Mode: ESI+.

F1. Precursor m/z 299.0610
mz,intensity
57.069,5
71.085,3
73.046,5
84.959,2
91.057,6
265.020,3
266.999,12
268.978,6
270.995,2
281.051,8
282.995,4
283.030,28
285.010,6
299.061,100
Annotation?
By mass alone: 71.085 C5H11+, 57.069 C4H9+. No confident formula. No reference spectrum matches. tR 5.7 min.

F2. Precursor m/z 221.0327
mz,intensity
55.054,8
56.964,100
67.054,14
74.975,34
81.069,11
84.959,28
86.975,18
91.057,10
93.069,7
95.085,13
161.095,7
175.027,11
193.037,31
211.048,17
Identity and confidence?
Reads as calcium adduct ion (CaC6H13O6+). tR 5.7 min.

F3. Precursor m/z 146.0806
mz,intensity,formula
55.054,45,C4H7+ (C2H5NO3 lost)
56.049,46,C3H6N+ (C3H6O3 lost)
70.065,39,C4H8N+ (C2H4O3 lost)
81.033,44,C5H5O+ (CH7NO2 lost)
82.064,68,C5H8N+ (CH2O2 + H2O lost)
83.049,39,C5H7O+ (CH5NO2 lost)
88.021,39,
91.053,62,
100.047,40,
100.075,100,C5H10NO+ (CH2O2 lost)
100.111,85,
118.064,100,
128.070,37,C6H10NO2+ (H2O lost)
146.081,36,precursor
What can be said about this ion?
The ion is C6H12NO3+. This scan alone may not settle the call. tR 5.7 min.

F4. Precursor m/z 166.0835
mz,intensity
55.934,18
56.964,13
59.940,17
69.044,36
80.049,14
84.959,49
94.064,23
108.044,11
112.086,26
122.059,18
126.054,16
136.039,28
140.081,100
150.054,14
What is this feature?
The ion is C7H13NNaO2+. This ion alone may not settle the call. tR 5.7 min.

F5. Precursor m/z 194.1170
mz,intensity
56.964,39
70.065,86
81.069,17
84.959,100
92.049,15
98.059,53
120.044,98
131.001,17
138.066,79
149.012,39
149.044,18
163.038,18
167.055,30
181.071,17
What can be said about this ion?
Likely formula C11H15NO2 ([M+H]+, ion C11H16NO2+). Much of the strong signal is not assigned to this ion. tR 5.7 min.

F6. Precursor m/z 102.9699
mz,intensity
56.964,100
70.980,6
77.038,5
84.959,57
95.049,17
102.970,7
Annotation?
Reads as calcium adduct ion (CaCH3O3+). tR 5.7 min.

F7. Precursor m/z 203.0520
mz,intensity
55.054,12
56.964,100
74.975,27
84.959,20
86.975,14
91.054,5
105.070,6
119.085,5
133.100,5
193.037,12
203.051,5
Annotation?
Reads as calcium adduct ion (CaC6H15N2OS+). tR 5.7 min.

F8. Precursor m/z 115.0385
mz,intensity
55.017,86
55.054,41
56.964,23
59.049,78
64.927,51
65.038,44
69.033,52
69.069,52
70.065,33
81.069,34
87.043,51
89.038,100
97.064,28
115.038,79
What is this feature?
Neutral losses: CO to 87.043, CH2O2 to 69.033, C2H4O2 to 55.017. By mass alone: 87.043 C4H7O2+, 69.033 C4H5O+, 65.038 C5H5+, 59.049 C3H7O+, 55.054 C4H7+, 55.017 C3H3O+. No confident formula. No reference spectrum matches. tR 5.7 min.

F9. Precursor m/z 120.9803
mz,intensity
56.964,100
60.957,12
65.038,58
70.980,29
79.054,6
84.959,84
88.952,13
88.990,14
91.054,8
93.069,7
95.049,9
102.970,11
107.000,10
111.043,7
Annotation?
Reads as calcium adduct ion (CaCH5O4+). tR 5.7 min.

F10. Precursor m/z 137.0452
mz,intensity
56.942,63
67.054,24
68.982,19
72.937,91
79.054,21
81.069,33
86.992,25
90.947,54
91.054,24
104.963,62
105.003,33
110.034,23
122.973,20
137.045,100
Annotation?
The ion is C5H5N4O+. Much of the strong signal is not assigned to this ion. tR 5.7 min.

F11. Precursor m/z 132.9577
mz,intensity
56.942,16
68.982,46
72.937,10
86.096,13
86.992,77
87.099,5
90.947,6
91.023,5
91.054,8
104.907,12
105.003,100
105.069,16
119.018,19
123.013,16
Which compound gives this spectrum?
Neutral losses: C2H4O2 to 72.937. No confident formula. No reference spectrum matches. tR 5.7 min.

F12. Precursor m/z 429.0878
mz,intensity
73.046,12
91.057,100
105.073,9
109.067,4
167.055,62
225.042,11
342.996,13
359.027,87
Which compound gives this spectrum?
Reads as siloxane background ion. tR 5.8 min.

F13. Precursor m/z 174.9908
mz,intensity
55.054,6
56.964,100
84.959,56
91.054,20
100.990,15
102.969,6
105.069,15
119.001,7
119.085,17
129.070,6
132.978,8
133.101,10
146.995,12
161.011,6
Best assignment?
Neutral losses: CO to 146.995, C2H2O3 to 100.990. No confident formula. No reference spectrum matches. tR 5.8 min.

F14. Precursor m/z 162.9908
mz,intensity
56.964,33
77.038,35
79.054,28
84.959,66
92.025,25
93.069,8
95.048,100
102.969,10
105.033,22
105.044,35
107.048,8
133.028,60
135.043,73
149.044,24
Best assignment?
Reads as calcium adduct ion (CaC3H7O5+). tR 5.8 min.

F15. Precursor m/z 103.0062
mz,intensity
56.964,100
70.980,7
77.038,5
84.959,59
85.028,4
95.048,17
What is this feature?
Reads as inorganic or metal-containing ion. tR 5.8 min.

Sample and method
Source: Homo sapiens
Acquired on: Orbitrap Fusion Lumos
Material: plasma (NIST SRM 1950)
Extract: cold ethanol protein precipitation
Method: C18 HSS T3, positive mode
Study: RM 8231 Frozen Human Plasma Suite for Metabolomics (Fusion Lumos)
